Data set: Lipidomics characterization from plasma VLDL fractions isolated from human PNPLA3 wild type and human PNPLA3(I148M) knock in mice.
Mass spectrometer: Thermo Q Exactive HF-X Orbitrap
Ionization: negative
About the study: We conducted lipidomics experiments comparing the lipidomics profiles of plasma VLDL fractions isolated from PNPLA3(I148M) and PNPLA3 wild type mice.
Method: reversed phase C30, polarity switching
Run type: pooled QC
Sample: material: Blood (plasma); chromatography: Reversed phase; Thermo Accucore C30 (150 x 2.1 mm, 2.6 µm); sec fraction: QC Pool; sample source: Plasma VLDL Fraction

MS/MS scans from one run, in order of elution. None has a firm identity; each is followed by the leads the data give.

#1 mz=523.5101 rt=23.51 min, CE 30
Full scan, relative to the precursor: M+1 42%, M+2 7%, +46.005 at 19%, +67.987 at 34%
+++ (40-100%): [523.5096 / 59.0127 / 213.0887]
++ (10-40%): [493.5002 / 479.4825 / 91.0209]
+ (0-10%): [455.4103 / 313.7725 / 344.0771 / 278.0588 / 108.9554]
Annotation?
Tentative composition C34H67O3-.

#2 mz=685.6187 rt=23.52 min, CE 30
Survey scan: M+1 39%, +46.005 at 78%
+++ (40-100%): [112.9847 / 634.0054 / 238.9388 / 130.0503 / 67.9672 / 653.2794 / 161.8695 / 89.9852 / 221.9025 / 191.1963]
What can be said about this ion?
Likely inorganic or metal-containing ion.

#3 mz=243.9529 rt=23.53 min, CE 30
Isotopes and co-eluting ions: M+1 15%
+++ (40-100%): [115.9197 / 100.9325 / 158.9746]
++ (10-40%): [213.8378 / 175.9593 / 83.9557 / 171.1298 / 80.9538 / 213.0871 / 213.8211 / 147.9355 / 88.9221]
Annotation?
Likely inorganic or metal-containing ion.

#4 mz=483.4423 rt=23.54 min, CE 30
+++ (40-100%): [483.4410 [C30H59O4- precursor]]
++ (10-40%): [59.0128 [C2H3O2-] / 91.0210 / 467.3921 / 75.0077 [C2H3O3-] / 85.0285 [C4H5O2-]]
+ (0-10%): [72.9920 [C2HO3-] / 217.8991 / 74.9897]
What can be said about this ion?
Tentative composition C30H59O4-. The spectrum may be mixed.

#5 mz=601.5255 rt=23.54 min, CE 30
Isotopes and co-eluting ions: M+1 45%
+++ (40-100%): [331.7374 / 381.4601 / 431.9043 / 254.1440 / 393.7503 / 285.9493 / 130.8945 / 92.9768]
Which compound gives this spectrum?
Likely inorganic or metal-containing ion.

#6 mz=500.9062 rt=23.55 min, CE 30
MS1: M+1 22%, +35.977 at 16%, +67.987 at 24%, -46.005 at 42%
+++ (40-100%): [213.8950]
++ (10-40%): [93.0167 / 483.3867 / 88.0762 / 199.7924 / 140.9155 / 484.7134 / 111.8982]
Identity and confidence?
Likely inorganic or metal-containing ion.

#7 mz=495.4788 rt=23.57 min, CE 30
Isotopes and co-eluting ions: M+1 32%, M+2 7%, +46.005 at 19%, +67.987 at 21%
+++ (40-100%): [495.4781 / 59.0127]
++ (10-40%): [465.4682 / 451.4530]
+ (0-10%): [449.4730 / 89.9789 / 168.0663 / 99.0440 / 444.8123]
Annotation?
Composition C32H63O3-; not identified further.

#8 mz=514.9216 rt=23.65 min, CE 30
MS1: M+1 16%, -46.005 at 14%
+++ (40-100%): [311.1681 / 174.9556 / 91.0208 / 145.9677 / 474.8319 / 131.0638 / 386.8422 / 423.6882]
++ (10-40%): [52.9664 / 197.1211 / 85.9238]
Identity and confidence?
Likely inorganic or metal-containing ion.

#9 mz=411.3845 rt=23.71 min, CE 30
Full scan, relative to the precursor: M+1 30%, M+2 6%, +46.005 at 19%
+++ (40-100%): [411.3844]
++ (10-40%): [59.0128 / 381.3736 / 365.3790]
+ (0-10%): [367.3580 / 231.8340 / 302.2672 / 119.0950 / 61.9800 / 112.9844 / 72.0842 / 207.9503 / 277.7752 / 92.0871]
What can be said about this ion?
Neutral losses: CH2O to 381.3736, CH2O2 to 365.3790. Formula: undetermined. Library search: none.

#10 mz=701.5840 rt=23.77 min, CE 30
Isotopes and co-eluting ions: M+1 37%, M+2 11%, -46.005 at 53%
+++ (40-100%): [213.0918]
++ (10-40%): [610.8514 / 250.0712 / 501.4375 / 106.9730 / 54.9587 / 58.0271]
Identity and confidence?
Ranked ion formulas (unconfirmed): C43H77N2O5- (53% of fragment height). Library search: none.

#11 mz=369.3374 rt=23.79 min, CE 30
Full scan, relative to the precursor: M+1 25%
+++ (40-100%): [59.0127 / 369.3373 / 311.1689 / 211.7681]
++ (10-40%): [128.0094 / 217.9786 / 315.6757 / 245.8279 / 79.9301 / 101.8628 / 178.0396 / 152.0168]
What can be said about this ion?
Tentative composition C23H45O3-. Much of the strong signal is not assigned to this ion.

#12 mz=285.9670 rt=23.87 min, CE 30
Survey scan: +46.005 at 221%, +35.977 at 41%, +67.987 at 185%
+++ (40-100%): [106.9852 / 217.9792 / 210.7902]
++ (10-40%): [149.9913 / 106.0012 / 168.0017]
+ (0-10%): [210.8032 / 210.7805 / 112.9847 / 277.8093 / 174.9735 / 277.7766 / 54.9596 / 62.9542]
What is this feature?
Likely inorganic or metal-containing ion.

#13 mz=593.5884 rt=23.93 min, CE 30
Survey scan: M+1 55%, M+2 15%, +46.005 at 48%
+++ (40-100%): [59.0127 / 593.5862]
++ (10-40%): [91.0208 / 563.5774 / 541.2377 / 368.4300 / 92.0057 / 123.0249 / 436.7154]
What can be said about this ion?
Tentative composition C39H77O3-.

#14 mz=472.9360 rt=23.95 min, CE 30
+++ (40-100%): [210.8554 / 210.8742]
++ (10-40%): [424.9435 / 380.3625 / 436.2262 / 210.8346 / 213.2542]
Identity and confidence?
Likely inorganic or metal-containing ion. The spectrum may be mixed.

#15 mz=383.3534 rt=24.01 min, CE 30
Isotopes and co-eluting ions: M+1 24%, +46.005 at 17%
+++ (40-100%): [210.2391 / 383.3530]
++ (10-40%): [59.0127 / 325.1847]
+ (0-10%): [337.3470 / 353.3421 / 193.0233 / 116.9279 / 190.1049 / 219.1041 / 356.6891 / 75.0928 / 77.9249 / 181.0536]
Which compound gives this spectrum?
Composition C24H47O3-; not identified further. A better scan would help confirm this. Much of the strong signal is not assigned to this ion.

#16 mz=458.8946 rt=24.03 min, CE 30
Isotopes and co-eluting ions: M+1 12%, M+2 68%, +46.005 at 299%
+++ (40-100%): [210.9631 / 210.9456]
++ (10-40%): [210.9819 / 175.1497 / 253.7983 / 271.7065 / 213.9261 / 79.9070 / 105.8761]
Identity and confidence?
Likely inorganic or metal-containing ion.

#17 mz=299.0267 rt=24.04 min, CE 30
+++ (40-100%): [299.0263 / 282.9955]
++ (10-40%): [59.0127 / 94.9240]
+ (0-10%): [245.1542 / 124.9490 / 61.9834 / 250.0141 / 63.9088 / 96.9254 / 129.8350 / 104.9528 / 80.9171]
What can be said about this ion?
Ranked ion formulas (unconfirmed): C9H7N4O8- (29% of fragment height). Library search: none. The spectrum may be mixed.

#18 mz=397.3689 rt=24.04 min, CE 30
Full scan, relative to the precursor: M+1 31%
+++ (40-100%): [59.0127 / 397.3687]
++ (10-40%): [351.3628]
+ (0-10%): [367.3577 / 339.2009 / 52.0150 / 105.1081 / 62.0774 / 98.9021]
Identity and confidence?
Composition C25H49O3-; not identified further.

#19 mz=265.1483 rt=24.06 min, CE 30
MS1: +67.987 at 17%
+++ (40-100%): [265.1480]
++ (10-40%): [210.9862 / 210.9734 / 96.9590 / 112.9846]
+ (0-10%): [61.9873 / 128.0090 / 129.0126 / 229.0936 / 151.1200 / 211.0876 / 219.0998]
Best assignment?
Composition C12H25O4S-; not identified further. A better scan would help confirm this.

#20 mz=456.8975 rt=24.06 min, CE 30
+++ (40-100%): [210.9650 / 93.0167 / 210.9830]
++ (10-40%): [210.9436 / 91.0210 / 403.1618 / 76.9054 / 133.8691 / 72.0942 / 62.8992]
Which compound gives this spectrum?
Likely inorganic or metal-containing ion. The spectrum may be mixed.

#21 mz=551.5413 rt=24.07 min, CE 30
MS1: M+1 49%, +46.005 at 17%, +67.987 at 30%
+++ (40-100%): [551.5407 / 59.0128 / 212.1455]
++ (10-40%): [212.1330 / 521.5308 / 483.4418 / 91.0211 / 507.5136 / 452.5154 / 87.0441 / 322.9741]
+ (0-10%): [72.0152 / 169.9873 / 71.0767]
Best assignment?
Composition C36H71O3-; not identified further. A better scan would help confirm this.

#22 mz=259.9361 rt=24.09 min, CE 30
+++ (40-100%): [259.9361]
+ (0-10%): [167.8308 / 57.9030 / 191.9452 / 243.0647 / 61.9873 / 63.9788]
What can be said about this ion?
Likely inorganic or metal-containing ion.

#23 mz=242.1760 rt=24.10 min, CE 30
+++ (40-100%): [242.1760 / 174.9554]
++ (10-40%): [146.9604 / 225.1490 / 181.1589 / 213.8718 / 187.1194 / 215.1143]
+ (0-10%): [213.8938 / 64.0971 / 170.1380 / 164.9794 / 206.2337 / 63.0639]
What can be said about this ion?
Tentative composition C13H24NO3-. The call may need more than this one scan. Much of the strong signal is not assigned to this ion.

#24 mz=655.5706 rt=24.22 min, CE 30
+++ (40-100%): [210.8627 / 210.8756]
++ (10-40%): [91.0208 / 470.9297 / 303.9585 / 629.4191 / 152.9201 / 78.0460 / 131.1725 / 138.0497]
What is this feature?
Likely inorganic or metal-containing ion. The spectrum may be mixed.

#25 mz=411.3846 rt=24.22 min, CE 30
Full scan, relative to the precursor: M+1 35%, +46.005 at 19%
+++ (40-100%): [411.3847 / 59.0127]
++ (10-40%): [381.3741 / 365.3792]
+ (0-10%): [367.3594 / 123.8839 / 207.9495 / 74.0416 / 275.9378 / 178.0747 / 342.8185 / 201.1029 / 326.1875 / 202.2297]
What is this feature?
Neutral losses: CH2O to 381.3741, CH2O2 to 365.3792. Formula: undetermined. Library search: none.

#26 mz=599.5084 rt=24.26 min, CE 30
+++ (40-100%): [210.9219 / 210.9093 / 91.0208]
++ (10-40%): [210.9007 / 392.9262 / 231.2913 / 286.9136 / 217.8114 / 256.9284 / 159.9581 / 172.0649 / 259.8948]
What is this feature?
Likely inorganic or metal-containing ion. The spectrum may be mixed.

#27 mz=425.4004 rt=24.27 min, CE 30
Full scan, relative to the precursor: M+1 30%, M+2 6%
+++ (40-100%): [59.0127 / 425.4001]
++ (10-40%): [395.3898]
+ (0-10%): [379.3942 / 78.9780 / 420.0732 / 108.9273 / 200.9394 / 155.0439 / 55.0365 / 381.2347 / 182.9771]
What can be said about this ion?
Composition C27H53O3-; not identified further.

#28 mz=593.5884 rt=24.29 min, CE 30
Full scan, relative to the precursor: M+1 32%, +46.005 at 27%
+++ (40-100%): [59.0128 [C2H3O2-] / 593.5873 [C39H77O3- precursor]]
++ (10-40%): [563.5764 [C38H75O2- loss of CH2O] / 91.0210 / 509.4384 / 129.9518 / 243.9471]
+ (0-10%): [407.7350 / 138.9624 / 51.9893 / 51.9286]
Annotation?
Tentative composition C39H77O3-.

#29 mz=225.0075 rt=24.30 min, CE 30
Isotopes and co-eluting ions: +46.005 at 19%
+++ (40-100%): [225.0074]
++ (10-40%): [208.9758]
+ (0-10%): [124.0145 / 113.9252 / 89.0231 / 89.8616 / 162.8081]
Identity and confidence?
Ranked ion formulas (unconfirmed): C9H6ClN2O3- (31% of fragment height). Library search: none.
